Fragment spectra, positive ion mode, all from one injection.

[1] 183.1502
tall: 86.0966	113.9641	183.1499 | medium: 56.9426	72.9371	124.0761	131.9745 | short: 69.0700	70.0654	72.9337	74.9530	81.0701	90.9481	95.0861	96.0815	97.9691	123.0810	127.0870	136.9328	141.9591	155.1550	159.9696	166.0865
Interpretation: Losses from the precursor: C3H9N to 124.0761. Ion formula probably C10H19N2O+. May be an in-source fragment. Some main peaks are unassigned, so the spectrum may be mixed. tR 220 s.

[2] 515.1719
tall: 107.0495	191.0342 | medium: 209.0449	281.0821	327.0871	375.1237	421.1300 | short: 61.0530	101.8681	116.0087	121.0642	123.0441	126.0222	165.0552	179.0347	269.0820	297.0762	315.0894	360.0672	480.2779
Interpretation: C30H27O8+; most likely C30H26O8 as [M+H]+. No structure assigned. Confidence 0.83. tR 365 s.

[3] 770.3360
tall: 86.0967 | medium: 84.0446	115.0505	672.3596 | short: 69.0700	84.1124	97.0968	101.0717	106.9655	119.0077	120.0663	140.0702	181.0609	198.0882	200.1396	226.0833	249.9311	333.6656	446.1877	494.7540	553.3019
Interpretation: Losses from the precursor: H3PO4 to 672.3596. Low-mass fragments fit 101.0717 C4H9N2O+, 86.0967 C5H12N+, 84.0446 C4H6NO+, 69.0700 C5H9+. Commonly read as 86.0967 (leucine or isoleucine immonium), 84.0446 (glutamate or glutamine fragment), though other structures fit. tR 212 s.

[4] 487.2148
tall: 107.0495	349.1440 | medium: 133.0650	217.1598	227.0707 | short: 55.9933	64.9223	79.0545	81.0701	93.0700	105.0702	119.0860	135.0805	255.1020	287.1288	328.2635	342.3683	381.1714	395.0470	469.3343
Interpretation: Low-mass fragments fit 119.0860 C9H11+, 105.0702 C8H9+, 93.0700 C7H9+, 81.0701 C6H9+, 79.0545 C6H7+. tR 389 s.

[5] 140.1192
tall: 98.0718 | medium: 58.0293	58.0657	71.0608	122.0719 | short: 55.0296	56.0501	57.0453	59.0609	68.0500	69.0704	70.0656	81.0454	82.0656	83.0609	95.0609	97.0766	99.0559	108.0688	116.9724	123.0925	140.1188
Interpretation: Losses from the precursor: C3H6 to 98.0718, C3H9N to 81.0454. C7H14N3+; most likely C7H13N3 as [M+H]+. No structure assigned. Confidence 0.88. tR 540 s.

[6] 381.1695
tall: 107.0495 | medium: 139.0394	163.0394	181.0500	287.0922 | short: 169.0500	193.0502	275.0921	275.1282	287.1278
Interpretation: Candidate ion formulas, none certain: C23H25O5+ (score 0.70, explains 100%). Top candidate: [M+H]+ of C23H24O5. tR 373 s.

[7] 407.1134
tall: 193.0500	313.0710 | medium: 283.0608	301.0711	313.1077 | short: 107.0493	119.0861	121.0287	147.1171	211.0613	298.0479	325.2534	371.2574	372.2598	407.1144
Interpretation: C23H19O7+; most likely C23H18O7 as [M+H]+. No structure assigned. Confidence 0.82. tR 397 s.
Possible structures for C23H18O7 [M+H]+ (probability): COc1cc(O)c2c(=O)c(O)c(-c3ccc(O)cc3)oc2c1Cc1ccccc1O (in silico) 0.13; COc1cc(O)c2c(=O)c(O)c(-c3ccc(O)cc3)oc2c1Cc1ccc(O)cc1 (in silico) 0.03; something else 0.84

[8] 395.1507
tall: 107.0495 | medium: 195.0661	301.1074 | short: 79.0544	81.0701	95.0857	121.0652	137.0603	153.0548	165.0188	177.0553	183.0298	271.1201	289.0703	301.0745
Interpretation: Tentatively COc1cc(O)c(Cc2ccccc2O)c(O)c1C(=O)CCc1ccc(O)cc1 (C23H22O6, [M+H]+). Confidence 0.56. tR 357 s.
Possible structures for C23H22O6 [M+H]+ (probability): COc1cc(O)c(Cc2ccccc2O)c(O)c1C(=O)CCc1ccc(O)cc1 0.56; something else 0.44

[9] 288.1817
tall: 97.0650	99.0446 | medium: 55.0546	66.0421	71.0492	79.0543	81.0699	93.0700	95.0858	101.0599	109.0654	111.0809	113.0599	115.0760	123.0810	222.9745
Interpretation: C14H26NO5+; most likely C14H22O5 as [M+NH4]+. No structure assigned. Confidence 0.75. tR 317 s.

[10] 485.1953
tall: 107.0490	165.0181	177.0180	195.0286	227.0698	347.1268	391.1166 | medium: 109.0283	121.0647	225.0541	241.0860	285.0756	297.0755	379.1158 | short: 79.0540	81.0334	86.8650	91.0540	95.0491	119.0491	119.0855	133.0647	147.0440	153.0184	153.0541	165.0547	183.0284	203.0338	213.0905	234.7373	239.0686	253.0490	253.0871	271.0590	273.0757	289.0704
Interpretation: Candidate ion formulas, none certain: C23H34O9P+ (score 0.24, explains 100%); C30H29O6+ (score 0.16, explains 100%). tR 406 s.

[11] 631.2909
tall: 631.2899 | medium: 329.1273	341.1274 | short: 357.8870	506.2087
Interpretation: Ion formula probably C33H44KN4O6+. This ion alone may not settle the call. Confidence 0.65. tR 370 s.

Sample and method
Organism: Mus musculus
MS platform: Q Exactive
Title: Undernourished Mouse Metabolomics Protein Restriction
